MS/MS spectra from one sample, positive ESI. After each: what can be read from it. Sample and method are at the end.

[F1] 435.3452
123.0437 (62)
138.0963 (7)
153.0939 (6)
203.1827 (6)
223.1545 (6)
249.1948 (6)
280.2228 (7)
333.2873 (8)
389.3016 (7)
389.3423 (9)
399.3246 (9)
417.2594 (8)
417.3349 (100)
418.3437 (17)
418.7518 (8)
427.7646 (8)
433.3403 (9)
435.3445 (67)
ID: Ion formula probably C27H47O4+. (p = 0.83). tR 589 s.
Peak formulas, by exact mass: m/z 123.0437 C7H7O2+; m/z 399.3246 C27H43O2+; m/z 417.3349 C27H45O3+; m/z 418.3437 C27H46O3+•; m/z 435.3445 C27H47O4+ precursor

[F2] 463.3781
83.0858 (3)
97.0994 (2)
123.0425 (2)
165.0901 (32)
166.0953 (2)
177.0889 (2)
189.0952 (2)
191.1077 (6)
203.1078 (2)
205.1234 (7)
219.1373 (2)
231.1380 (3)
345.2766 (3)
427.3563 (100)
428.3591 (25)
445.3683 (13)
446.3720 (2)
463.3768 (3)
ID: Tentatively Cc1c(C)c2c(c(C)c1O)CCC(C)(CCCC(C)CCCC(C)(O)CCCC(C)(C)O)O2 or a related isomer (C29H50O4, [M+H]+). Class: Prenol lipids. (p = 0.51). tR 590 s.
Chance of each structure for C29H50O4 [M+H]+: Cc1c(C)c2c(c(C)c1O)CCC(C)(CCCC(C)CCCC(C)(O)CCCC(C)(C)O)O2, p=37%; CC1=C(C)C(=O)C(CCC(C)(O)CCCC(C)CCCC(C)CCCC(C)(C)O)=C(C)C1=O, p=10%; Cc1c(C)c2c(c(C)c1O)CCC(C)(CCCC(C)CC(O)CC(C)CCCC(C)(C)O)O2, p=9%; Cc1c(C)c2c(c(C)c1O)CC(O)C(C)(CCCC(C)CCCC(C)CCCC(C)CO)O2 (in silico), p=4%; other, p=40%
Peak formulas, by exact mass: m/z 165.0901 C10H13O2+; m/z 427.3563 C29H47O2+; m/z 463.3768 C29H51O4+ precursor

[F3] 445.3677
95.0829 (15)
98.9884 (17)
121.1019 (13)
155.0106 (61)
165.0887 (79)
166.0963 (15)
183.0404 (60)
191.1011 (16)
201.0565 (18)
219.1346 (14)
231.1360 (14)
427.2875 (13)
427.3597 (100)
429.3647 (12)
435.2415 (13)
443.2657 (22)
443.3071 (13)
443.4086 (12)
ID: Ion formula probably C29H49O3+. This scan alone may not settle the call. Some main peaks are unassigned, so the spectrum may be mixed. tR 590 s.

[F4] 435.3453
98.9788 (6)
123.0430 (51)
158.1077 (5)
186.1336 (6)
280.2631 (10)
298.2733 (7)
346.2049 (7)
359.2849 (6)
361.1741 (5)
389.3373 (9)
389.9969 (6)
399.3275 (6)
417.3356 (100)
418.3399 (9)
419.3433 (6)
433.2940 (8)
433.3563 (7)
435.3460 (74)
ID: Likely formula C27H46O4 ([M+H]+, ion C27H47O4+). (p = 0.77). tR 590 s.
Peak formulas, by exact mass: m/z 123.0430 C7H7O2+; m/z 417.3356 C27H45O3+; m/z 435.3460 C27H47O4+ precursor

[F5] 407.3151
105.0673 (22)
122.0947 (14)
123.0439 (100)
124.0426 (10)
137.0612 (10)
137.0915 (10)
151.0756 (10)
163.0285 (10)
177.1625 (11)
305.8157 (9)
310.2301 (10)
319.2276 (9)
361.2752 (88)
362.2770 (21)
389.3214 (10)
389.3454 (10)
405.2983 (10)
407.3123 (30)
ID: Likely formula C25H42O4 ([M+H]+, ion C25H43O4+). tR 591 s.

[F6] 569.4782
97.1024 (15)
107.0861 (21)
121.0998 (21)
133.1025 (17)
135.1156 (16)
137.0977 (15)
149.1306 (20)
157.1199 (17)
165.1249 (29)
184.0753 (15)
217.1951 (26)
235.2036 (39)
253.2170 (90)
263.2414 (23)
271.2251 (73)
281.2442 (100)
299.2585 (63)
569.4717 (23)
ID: No confident match or formula. tR 594 s.

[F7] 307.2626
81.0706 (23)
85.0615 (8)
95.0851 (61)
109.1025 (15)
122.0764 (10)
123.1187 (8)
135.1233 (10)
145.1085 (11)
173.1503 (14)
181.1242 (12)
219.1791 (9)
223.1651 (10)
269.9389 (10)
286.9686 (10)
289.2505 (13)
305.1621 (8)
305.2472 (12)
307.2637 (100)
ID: Ion formula C20H35O2+; adduct and structure open. tR 594 s.

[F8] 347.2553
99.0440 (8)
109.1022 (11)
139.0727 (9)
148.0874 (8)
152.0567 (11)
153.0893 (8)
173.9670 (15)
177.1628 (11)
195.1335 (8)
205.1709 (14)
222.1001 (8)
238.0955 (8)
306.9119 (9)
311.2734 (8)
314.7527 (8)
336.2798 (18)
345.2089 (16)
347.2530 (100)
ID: Low-mass fragments fit 99.0440 C5H7O2+. tR 595 s.

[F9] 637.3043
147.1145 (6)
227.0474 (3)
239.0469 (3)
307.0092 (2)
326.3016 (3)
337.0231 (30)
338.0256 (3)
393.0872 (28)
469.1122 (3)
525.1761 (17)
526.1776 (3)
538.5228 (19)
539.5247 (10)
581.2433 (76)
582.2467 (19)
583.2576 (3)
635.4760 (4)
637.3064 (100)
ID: Ion formula probably C33H51O8P2+. (p = 0.58). tR 595 s.
Chance of each structure for C33H50O8P2 [M+H]+: CC(C)(C)c1ccc(OP2(=O)OCC3(CO2)COP(=O)(Oc2ccc(C(C)(C)C)cc2C(C)(C)C)OC3)c(C(C)(C)C)c1, p=28%; other, p=72%
Peak formulas, by exact mass: m/z 239.0469 C11H12O4P+; m/z 337.0231 C11H15O8P2+; m/z 581.2433 C29H43O8P2+; m/z 637.3064 C33H51O8P2+ precursor

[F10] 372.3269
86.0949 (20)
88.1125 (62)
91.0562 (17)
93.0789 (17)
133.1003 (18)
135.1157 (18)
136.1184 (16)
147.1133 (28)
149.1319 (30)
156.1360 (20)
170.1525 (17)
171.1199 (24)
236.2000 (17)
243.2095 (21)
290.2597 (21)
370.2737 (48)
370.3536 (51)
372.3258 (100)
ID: Low-mass fragments fit 149.1319 C11H17+, 133.1003 C10H13+. tR 597 s.

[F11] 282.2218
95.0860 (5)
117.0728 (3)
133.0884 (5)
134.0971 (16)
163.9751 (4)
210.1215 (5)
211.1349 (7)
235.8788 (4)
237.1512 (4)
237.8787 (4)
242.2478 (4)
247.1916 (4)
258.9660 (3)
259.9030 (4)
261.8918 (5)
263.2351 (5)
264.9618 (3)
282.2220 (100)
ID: Ion formula probably C20H28N+. This scan alone may not settle the call. tR 597 s.

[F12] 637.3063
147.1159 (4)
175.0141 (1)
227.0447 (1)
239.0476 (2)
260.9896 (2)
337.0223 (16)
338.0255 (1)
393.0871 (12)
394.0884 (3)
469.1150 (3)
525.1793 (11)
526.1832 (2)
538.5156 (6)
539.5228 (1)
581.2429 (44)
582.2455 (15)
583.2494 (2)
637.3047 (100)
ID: Ion formula probably C33H51O8P2+. (p = 0.58). tR 598 s.
Chance of each structure for C33H50O8P2 [M+H]+: CC(C)(C)c1ccc(OP2(=O)OCC3(CO2)COP(=O)(Oc2ccc(C(C)(C)C)cc2C(C)(C)C)OC3)c(C(C)(C)C)c1, p=29%; other, p=71%
Peak formulas, by exact mass: m/z 147.1159 C11H15+; m/z 337.0223 C11H15O8P2+; m/z 469.1150 C21H27O8P2+; m/z 525.1793 C25H35O8P2+; m/z 581.2429 C29H43O8P2+; m/z 637.3047 C33H51O8P2+ precursor

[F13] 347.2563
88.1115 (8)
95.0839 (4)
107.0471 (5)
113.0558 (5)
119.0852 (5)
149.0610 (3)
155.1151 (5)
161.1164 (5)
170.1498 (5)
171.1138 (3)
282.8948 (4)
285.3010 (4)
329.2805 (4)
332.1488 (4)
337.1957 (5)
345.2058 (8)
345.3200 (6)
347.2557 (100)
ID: Low-mass fragments fit 161.1164 C8H17O3+, 119.0852 C9H11+, 88.1115 C5H14N+. tR 598 s.

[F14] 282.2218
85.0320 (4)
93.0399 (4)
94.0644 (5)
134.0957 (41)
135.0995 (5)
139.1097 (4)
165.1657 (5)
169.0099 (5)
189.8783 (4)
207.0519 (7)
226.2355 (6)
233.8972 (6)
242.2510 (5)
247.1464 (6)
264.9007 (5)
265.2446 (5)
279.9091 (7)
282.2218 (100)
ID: Ion formula probably C20H28N+. This scan alone may not settle the call. tR 598 s.

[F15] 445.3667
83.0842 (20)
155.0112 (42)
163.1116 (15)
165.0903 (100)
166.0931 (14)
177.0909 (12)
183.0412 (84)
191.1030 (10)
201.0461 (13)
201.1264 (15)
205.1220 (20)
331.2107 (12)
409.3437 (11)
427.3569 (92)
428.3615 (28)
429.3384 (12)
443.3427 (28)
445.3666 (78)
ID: Ion formula probably C29H49O3+. This scan alone may not settle the call. tR 600 s.

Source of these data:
Source: Mus musculus
MS platform: Bruker impact HD (Q-TOF)
Time: embryonic day 17.5
Material: feces
Dataset: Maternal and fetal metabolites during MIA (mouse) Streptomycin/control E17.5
